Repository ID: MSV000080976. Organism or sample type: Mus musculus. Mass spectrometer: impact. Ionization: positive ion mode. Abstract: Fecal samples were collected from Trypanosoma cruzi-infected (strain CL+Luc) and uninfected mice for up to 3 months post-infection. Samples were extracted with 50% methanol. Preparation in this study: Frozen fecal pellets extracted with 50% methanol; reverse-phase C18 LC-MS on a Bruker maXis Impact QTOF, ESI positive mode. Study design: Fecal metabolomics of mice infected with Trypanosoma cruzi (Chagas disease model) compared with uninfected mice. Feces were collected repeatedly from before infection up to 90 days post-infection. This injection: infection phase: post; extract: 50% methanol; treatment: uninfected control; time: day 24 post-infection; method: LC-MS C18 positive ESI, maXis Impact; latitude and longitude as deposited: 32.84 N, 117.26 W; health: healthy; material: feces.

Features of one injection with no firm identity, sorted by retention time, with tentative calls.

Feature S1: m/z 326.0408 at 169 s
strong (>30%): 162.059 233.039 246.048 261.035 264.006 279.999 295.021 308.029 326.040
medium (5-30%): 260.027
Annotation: Likely Urothion, CSc1c(C(O)CO)sc2nc3nc(N)[nH]c(=O)c3nc12 (C11H11N5O3S2, [M+H]+).

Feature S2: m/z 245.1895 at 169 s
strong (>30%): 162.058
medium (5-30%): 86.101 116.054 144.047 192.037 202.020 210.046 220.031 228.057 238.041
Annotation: Ion formula probably C12H25N2O3+. A better scan would help confirm this. Some main peaks are unassigned, so the spectrum may be mixed.

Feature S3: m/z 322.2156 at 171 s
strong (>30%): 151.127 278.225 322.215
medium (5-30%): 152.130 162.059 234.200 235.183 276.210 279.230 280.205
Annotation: Precursor loses C2H2O to 280.205, CO2 to 278.225, CH2O2 to 276.210.

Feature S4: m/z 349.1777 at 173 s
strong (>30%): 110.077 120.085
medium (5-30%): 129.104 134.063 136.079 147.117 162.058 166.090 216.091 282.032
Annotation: Ion formula probably C18H25N2O5+. A better scan would help confirm this. Some main peaks are unassigned, so the spectrum may be mixed.

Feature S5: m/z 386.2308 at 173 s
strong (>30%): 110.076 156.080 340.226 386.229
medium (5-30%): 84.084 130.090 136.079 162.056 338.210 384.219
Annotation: Ion formula probably C18H32N3O6+. A better scan would help confirm this.

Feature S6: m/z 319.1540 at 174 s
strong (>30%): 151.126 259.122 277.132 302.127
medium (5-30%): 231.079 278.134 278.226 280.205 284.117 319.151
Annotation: Ion formula probably C14H19N6O3+. A better scan would help confirm this.
Peak assignments: 319.151 = precursor; 302.127 = C14H16N5O3+ (loss of NH3); 284.117 = C14H14N5O2+ (loss of H2O + NH3); 277.132 = C13H17N4O3+ (loss of CH2N2); 259.122 = C13H15N4O2+ (loss of CH4N2O); 231.079 = C12H11N2O3+ (loss of C2H8N4)

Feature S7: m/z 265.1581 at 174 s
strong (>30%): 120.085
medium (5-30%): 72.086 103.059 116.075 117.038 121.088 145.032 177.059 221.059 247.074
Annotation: Likely formula C14H20N2O3 ([M+H]+, ion C14H21N2O3+). Some main peaks are unassigned, so the spectrum may be mixed.

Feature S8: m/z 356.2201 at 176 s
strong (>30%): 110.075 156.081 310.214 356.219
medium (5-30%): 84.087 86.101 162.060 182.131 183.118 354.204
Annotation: The ion is C17H30N3O5+. A better scan would help confirm this.

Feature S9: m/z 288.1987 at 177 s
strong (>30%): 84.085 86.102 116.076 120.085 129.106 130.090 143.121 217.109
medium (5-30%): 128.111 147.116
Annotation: Unknown.

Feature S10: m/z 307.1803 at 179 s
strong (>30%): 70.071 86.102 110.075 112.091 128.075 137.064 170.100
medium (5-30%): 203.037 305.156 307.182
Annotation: No confident match or formula.

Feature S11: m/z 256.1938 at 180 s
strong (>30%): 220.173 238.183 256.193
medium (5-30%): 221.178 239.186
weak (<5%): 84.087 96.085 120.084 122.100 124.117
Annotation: Likely formula C14H25NO3 ([M+H]+, ion C14H26NO3+). A better scan would help confirm this.
Peak assignments: 256.193 = precursor; 238.183 = C14H24NO2+ (loss of H2O)

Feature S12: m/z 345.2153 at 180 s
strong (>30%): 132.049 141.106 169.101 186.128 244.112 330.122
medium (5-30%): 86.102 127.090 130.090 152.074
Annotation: The ion is C15H29N4O5+. A better scan would help confirm this. Some main peaks are unassigned, so the spectrum may be mixed.

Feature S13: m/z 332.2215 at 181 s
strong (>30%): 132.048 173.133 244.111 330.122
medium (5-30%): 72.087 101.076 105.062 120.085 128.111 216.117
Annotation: Likely formula C15H29N3O5 ([M+H]+, ion C15H30N3O5+). Some main peaks are unassigned, so the spectrum may be mixed.

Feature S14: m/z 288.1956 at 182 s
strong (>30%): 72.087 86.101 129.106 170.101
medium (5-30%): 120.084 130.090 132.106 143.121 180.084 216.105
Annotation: Likely formula C13H25N3O4 ([M+H]+, ion C13H26N3O4+). Some main peaks are unassigned, so the spectrum may be mixed.

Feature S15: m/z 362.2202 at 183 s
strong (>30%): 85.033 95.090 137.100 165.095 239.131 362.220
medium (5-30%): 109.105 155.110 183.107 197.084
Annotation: Ion formula probably C17H32NO7+. Some main peaks are unassigned, so the spectrum may be mixed.

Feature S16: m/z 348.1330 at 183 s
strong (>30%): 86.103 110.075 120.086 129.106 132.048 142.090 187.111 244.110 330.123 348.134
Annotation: Precursor loses H2O to 330.123.

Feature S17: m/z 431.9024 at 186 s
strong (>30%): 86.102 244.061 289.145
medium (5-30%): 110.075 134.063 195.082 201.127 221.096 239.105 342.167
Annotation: Unassigned.

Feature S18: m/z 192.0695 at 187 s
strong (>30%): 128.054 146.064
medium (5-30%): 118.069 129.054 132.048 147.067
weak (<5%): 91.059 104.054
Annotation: [M+H]+ of C7H13NO3S; best candidate, uncertain: N-acetyl-dl-methionine, CSCCC(NC(C)=O)C(=O)O.
Chance of each structure for C7H13NO3S [M+H]+: N-acetyl-dl-methionine, CSCCC(NC(C)=O)C(=O)O: 52%; CC(=O)CNC(CCS)C(=O)O: 5%; not listed: 43%
Peak assignments: 146.064 = C6H12NOS+ (loss of CH2O2); 132.048 = C5H10NOS+ (loss of C2H4O2); 128.054 = C6H10NS+ (loss of CH2O2 + H2O); 118.069 = C5H12NS+ (loss of C2H2O3)

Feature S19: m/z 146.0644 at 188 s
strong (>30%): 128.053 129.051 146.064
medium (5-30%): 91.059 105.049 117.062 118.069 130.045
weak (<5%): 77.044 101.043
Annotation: Likely formula C6H11NOS ([M+H]+, ion C6H12NOS+). A better scan would help confirm this.
Peak assignments: 146.064 = precursor; 128.053 = C6H10NS+ (loss of H2O); 118.069 = C5H12NS+ (loss of CO); 91.059 = C4H11S+ (loss of C2HNO)

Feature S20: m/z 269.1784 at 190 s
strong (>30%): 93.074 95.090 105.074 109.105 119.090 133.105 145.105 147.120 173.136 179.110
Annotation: Ion formula probably C15H25O4+. A better scan would help confirm this. Some main peaks are unassigned, so the spectrum may be mixed.

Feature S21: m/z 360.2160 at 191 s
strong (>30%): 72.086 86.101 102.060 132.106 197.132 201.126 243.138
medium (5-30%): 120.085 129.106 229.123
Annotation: Likely formula C16H29N3O6 ([M+H]+, ion C16H30N3O6+).

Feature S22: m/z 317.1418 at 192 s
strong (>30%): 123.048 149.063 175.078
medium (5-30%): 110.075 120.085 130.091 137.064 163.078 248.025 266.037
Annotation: Ion formula probably C18H21O5+. A better scan would help confirm this. Some main peaks are unassigned, so the spectrum may be mixed.

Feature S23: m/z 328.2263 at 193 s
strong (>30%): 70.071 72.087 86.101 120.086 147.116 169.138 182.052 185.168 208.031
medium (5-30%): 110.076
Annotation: Ion formula probably C16H30N3O4+. A better scan would help confirm this. Some main peaks are unassigned, so the spectrum may be mixed.

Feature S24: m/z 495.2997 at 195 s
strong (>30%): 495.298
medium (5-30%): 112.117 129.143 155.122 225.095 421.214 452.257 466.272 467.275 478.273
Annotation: Likely formula C28H38N4O4 ([M+H]+, ion C28H39N4O4+). Class: Macrolactams.
Chance of each structure for C28H38N4O4 [M+H]+: O=C1CC2NCCCNCCCCN(CCCN1)C(=O)CCc1ccc(O)c(c1)Oc1ccc2cc1 (in silico): 17%; not listed: 83%
Peak assignments: 495.298 = precursor; 478.273 = C28H36N3O4+ (loss of NH3); 466.272 = C27H36N3O4+ (loss of CH3N); 452.257 = C26H34N3O4+ (loss of C2H5N); 421.214 = C25H29N2O4+ (loss of C3H10N2)

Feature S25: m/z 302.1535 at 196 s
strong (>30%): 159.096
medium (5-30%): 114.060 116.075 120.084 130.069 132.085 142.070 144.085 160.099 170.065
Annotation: Ion formula probably C16H20N3O3+. A better scan would help confirm this. Some main peaks are unassigned, so the spectrum may be mixed.

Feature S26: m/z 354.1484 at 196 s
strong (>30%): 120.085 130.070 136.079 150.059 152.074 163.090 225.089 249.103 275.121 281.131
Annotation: Unassigned.

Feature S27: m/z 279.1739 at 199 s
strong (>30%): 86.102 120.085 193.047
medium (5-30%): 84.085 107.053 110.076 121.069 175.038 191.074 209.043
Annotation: Ion formula probably C15H23N2O3+. A better scan would help confirm this. Some main peaks are unassigned, so the spectrum may be mixed.

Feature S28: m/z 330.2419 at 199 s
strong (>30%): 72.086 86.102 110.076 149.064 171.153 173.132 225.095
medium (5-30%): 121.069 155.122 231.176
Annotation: Ion formula probably C16H32N3O4+. Some main peaks are unassigned, so the spectrum may be mixed.

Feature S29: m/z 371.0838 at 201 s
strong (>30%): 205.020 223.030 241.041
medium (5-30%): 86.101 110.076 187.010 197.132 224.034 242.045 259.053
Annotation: Likely metal adduct ion. A better scan would help confirm this.

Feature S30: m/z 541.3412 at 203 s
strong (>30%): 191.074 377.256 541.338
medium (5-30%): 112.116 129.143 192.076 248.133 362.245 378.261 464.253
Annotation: Likely formula C30H44N4O5 ([M+H]+, ion C30H45N4O5+).
Peak assignments: 541.338 = precursor; 464.253 = C27H34N3O4+ (loss of C3H11NO); 377.256 = C20H33N4O3+ (loss of C10H12O2); 362.245 = C20H32N3O3+ (loss of C10H13NO2)
